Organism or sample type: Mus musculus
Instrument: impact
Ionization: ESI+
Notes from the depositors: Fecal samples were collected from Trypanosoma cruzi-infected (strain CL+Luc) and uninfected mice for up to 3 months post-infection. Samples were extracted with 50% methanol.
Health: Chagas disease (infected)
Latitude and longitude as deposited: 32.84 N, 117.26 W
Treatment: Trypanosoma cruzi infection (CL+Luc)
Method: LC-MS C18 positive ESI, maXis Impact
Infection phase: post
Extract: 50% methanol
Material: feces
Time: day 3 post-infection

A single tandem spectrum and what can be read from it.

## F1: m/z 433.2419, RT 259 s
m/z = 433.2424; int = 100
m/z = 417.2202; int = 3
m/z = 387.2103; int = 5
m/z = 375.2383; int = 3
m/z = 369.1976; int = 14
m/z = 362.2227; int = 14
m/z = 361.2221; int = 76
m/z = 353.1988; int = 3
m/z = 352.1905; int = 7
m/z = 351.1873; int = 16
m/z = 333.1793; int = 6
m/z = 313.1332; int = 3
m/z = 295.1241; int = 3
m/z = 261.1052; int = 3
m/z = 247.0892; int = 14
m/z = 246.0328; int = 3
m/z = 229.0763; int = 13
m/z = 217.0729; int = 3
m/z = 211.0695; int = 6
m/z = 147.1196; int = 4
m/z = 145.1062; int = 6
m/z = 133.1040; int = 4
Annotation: [M+Na]+ of C19H38O9; best candidate, uncertain: CCCCOCCOCCOCCOCCOCCOCCOCCC(=O)O. Estimated probability 0.69.
Ranked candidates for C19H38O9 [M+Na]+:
CCCCOCCOCCOCCOCCOCCOCCOCCC(=O)O 69%
other 31%
